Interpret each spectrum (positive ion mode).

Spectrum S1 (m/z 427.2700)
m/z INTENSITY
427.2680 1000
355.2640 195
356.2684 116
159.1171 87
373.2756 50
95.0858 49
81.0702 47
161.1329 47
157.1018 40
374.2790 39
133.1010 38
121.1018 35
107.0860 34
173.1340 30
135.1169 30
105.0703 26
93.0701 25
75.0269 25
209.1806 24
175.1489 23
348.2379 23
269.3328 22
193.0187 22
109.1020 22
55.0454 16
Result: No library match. Formula: undetermined. Fragments with one fitting formula: 161.1329 C12H17+, 159.1171 C12H15+, 157.1018 C12H13+, 135.1169 C10H15+, 133.1010 C10H13+, 121.1018 C9H13+, 109.1020 C8H13+, 107.0860 C8H11+, 105.0703 C8H9+, 95.0858 C7H11+, 93.0701 C7H9+, 81.0702 C6H9+. RT 4.3 min.

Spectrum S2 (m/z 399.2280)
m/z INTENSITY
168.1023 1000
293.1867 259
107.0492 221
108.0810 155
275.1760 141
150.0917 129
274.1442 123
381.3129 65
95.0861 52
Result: Likely formula C23H30N2O4 ([M+H]+, ion C23H31N2O4+). RT 4.3 min.
Peaks:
  95.0861 C7H11+
  107.0492 C7H7O+
  108.0810 C7H10N+
  150.0917 C9H12NO+
  168.1023 C9H14NO2+
  274.1442 C16H20NO3+
  275.1760 C16H23N2O2+
  293.1867 C16H25N2O3+

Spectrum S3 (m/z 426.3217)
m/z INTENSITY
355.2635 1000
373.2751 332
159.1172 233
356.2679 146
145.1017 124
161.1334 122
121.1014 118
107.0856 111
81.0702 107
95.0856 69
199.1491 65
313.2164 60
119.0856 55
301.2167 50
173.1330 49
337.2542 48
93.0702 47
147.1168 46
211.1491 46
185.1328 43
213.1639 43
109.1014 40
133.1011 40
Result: [M+NH4]+ of C24H40O5, probably Muricholic acid, CC(CCC(=O)O)C1CCC2C3C(O)C(O)C4CC(O)CCC4(C)C3CCC12C. Class: Steroids and steroid derivatives. RT 4.3 min.
Peaks:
  81.0702 C6H9+
  93.0702 C7H9+
  95.0856 C7H11+
  107.0856 C8H11+
  109.1014 C8H13+
  119.0856 C9H11+
  121.1014 C9H13+
  133.1011 C10H13+
  145.1017 C11H13+
  147.1168 C11H15+
  159.1172 C12H15+
  161.1334 C12H17+
  173.1330 C13H17+
  185.1328 C14H17+
  199.1491 C15H19+
  211.1491 C16H19+
  213.1639 C16H21+
  313.2164 C21H29O2+
  337.2542 C24H33O+ loss of H11NO4
  355.2635 C24H35O2+ loss of H9NO3
  373.2751 C24H37O3+ loss of 2 H2O + NH3
Structure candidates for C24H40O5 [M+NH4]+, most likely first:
  Muricholic acid, CC(CCC(=O)O)C1CCC2C3C(O)C(O)C4CC(O)CCC4(C)C3CCC12C, p=71%
  CC(CCC(=O)O)C1CCC2C3C(O)CC4CC(O)CCC4(C)C3C(O)CC12C, p=5%
  other, p=24%

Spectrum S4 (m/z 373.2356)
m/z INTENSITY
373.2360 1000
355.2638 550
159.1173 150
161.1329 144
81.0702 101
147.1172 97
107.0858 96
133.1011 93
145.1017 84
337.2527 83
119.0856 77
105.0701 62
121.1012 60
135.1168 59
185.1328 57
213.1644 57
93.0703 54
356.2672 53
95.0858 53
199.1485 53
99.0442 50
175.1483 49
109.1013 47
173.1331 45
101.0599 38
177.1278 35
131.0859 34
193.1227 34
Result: Ion formula probably C21H34NaO4+. RT 4.3 min.
Peaks:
  81.0702 C6H9+
  93.0703 C7H9+
  95.0858 C7H11+
  99.0442 C5H7O2+
  101.0599 C5H9O2+
  105.0701 C8H9+
  107.0858 C8H11+
  109.1013 C8H13+
  119.0856 C9H11+
  121.1012 C9H13+
  131.0859 C10H11+
  133.1011 C10H13+
  135.1168 C10H15+
  145.1017 C11H13+
  147.1172 C11H15+
  159.1173 C12H15+
  161.1329 C12H17+
  173.1331 C13H17+
  175.1483 C13H19+
  177.1278 C12H17O+
  185.1328 C14H17+
  193.1227 C12H17O2+
  199.1485 C15H19+
  213.1644 C16H21+
  373.2360 C21H34NaO4+ (precursor)
Structure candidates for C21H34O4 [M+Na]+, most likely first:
  Tetrahydrocorticosterone, CC12CC(O)C3C(CCC4CC(O)CCC43C)C1CCC2C(=O)CO, p=38%
  other, p=62%

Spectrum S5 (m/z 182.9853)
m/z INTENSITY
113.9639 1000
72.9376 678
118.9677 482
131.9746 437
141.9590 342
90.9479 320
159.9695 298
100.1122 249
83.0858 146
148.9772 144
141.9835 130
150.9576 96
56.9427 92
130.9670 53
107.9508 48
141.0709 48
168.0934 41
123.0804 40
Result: Likely inorganic or metal-containing ion. RT 4.3 min.

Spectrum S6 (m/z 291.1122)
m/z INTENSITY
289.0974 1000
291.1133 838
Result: Ion formula probably C18H15N2O2+. This scan alone may not settle the call. RT 4.4 min.

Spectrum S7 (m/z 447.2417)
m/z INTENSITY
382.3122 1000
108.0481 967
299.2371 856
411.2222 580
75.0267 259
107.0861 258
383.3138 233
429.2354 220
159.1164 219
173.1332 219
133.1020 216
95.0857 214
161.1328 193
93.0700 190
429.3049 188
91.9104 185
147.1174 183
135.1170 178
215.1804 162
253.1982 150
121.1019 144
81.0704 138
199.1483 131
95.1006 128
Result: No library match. Formula: undetermined. Mass differences fit 2 H2O to 411.2222. Fragments with one fitting formula: 173.1332 C13H17+, 161.1328 C12H17+, 147.1174 C11H15+, 135.1170 C10H15+, 133.1020 C10H13+, 121.1019 C9H13+, 107.0861 C8H11+, 95.0857 C7H11+, 93.0700 C7H9+, 81.0704 C6H9+. RT 4.4 min.

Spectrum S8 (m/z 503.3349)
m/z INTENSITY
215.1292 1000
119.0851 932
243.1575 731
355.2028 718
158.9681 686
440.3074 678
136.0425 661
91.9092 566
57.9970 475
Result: Likely formula C28H48O6 ([M+Na]+, ion C28H48NaO6+). RT 4.4 min.

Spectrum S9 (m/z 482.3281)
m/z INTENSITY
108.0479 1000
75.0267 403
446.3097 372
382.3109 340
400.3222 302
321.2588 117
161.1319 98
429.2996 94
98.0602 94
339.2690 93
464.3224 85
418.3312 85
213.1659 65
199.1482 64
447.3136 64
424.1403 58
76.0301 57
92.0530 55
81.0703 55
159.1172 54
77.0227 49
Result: Likely formula C27H47NO4S ([M+H]+, ion C27H48NO4S+). Class: Steroids and steroid derivatives. RT 4.4 min.
Peaks:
  75.0267 C3H7S+
  77.0227 C2H5O3+
  81.0703 C6H9+
  92.0530 C3H10NS+
  98.0602 C5H8NO+
  108.0479 C3H10NOS+
  159.1172 C12H15+
  161.1319 C12H17+
  199.1482 C15H19+
  321.2588 C24H33+
  339.2690 C24H35O+
  382.3109 C26H40NO+
  400.3222 C26H42NO2+ loss of CH6O2S
  418.3312 C26H44NO3+ loss of CH4OS
  446.3097 C27H44NO2S+ loss of 2 H2O
Structure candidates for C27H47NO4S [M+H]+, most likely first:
  CC(CCC(=O)NCCS(C)=O)C1CCC2C3C(O)CC4CC(O)CCC4(C)C3CCC12C, p=10%
  CC(CCC(=O)NCCS(C)=O)C1CCC2C3CCC4CC(O)CCC4(C)C3CC(O)C12C, p=8%
  CSCCNC(=O)CCC(C)C1CCC2C3C(O)CC4CC(O)CCC4(C)C3CC(O)C12C, p=5%
  CSCCNC(=O)CCC(C)C1CCC2C3C(O)C(O)C4CC(O)CCC4(C)C3CCC12C, p=3%
  CC(CCC(=O)NCCS(C)=O)C1CCC2C3CC(O)C4CC(O)CCC4(C)C3CCC12C (in silico), p=3%
  other, p=71%

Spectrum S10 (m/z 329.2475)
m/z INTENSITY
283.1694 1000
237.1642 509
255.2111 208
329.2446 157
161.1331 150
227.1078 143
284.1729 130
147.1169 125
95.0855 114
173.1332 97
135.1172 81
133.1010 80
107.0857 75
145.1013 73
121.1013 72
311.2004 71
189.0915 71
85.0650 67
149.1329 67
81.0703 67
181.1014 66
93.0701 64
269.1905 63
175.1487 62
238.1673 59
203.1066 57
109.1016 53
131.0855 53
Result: Ion formula probably C22H33O2+. The call may need more than this one scan. Some main peaks are unassigned, so the spectrum may be mixed. RT 4.4 min.

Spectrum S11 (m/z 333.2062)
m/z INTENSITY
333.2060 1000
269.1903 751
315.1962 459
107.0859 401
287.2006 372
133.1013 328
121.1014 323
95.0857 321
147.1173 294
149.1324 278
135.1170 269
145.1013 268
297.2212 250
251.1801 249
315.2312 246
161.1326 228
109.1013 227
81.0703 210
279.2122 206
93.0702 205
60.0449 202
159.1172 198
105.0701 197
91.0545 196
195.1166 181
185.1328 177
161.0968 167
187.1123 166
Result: Likely formula C20H28O4 ([M+H]+, ion C20H29O4+). RT 4.4 min.
Peaks:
  81.0703 C6H9+
  91.0545 C7H7+
  93.0702 C7H9+
  95.0857 C7H11+
  105.0701 C8H9+
  107.0859 C8H11+
  109.1013 C8H13+
  121.1014 C9H13+
  133.1013 C10H13+
  135.1170 C10H15+
  145.1013 C11H13+
  147.1173 C11H15+
  149.1324 C11H17+
  159.1172 C12H15+
  161.0968 C11H13O+
  161.1326 C12H17+
  185.1328 C14H17+
  187.1123 C13H15O+
  251.1801 C19H23+ loss of CH6O4
  269.1903 C19H25O+ loss of CH2O2 + H2O
  287.2006 C19H27O2+ loss of CH2O2
  315.1962 C20H27O3+ loss of H2O
  333.2060 C20H29O4+ (precursor)

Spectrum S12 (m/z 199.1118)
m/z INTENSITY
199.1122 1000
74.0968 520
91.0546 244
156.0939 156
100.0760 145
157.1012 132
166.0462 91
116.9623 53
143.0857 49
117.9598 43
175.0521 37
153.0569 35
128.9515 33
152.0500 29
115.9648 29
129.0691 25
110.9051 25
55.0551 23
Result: The ion is C14H15O+. This scan alone may not settle the call. RT 4.4 min.

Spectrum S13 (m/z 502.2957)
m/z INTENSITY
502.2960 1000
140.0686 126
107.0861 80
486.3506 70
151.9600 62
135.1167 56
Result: Ion formula probably C27H45NNaO4S+. Class: Steroids and steroid derivatives. This ion alone may not settle the call. RT 4.4 min.
Peaks:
  107.0861 C8H11+
  135.1167 C10H15+
  140.0686 C5H11NNaO2+
  502.2960 C27H45NNaO4S+ (precursor)

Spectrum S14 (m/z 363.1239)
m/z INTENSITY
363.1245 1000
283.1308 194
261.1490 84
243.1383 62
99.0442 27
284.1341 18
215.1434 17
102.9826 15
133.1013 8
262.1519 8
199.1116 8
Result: Likely formula C17H24O5S ([M+Na]+, ion C17H24NaO5S+). This ion alone may not settle the call. RT 4.4 min.
Peaks:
  99.0442 C5H7O2+
  102.9826 CH4NaO2S+
  133.1013 C10H13+
  199.1116 C14H15O+
  215.1434 C15H19O+
  243.1383 C16H19O2+
  261.1490 C16H21O3+
  283.1308 C16H20NaO3+ loss of CH4O2S
  363.1245 C17H24NaO5S+ (precursor)

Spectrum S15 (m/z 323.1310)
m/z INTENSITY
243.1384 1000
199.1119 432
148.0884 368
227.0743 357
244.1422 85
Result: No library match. Candidate ion formulas, none certain: C17H23O4S+ (89% of fragment height). If C17H23O4S+: assigned ions: 243.1384 C16H19O2+, 227.0743 C11H15O3S+, 199.1119 C14H15O+. RT 4.4 min.

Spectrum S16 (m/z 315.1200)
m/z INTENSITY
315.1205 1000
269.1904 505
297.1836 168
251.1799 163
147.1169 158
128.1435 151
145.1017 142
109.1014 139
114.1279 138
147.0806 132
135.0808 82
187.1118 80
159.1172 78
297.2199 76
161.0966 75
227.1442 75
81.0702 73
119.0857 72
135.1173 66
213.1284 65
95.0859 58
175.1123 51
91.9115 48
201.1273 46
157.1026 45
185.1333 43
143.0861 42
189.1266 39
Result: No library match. Formula: undetermined. Fragments with one fitting formula: 159.1172 C12H15+, 147.1169 C11H15+, 145.1017 C11H13+, 143.0861 C11H11+, 135.1173 C10H15+, 135.0808 C9H11O+, 128.1435 C8H18N+, 119.0857 C9H11+, 114.1279 C7H16N+, 109.1014 C8H13+, 95.0859 C7H11+, 81.0702 C6H9+. RT 4.5 min.

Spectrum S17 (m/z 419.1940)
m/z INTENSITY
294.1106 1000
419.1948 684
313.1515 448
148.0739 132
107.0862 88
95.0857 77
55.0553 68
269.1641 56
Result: Likely formula C23H28N2O4 ([M+Na]+, ion C23H28N2NaO4+). RT 4.5 min.
Peaks:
  55.0553 C4H7+
  95.0857 C7H11+
  107.0862 C8H11+
  148.0739 C7H11NNaO+
  294.1106 C16H17NNaO3+
  313.1515 C16H22N2NaO3+
  419.1948 C23H28N2NaO4+ (precursor)

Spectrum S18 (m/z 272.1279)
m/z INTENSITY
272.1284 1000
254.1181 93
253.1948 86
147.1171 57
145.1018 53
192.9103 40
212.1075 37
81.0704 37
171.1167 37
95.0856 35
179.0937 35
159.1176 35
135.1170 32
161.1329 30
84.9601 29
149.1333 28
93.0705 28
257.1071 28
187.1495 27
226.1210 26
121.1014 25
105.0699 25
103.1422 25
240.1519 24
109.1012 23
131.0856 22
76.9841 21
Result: Likely formula C16H17NO3 ([M+H]+, ion C16H18NO3+). RT 4.5 min.
Peaks:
  81.0704 C6H9+
  93.0705 C7H9+
  95.0856 C7H11+
  105.0699 C8H9+
  109.1012 C8H13+
  121.1014 C9H13+
  131.0856 C10H11+
  135.1170 C10H15+
  145.1018 C11H13+
  147.1171 C11H15+
  159.1176 C12H15+
  171.1167 C13H15+
  179.0937 C10H13NO2+•
  212.1075 C14H14NO+ loss of C2H4O2
  254.1181 C16H16NO2+ loss of H2O
  272.1284 C16H18NO3+ (precursor)

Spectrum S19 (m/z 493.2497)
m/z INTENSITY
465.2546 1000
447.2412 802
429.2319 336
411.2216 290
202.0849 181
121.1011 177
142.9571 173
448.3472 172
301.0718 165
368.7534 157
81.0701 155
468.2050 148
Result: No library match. Formula: undetermined. Mass differences fit CO to 465.2546. Fragments with one fitting formula: 121.1011 C9H13+, 81.0701 C6H9+. RT 4.5 min.

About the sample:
Source: Rattus norvegicus
Mass spectrometer: Q Exactive
Preparation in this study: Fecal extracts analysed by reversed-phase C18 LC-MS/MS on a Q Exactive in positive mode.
Treatment: prebiotic diet
Material: feces
Setting: chronic disruption of rhythms
Title: ONR Primary - Rat - fecal
Accession: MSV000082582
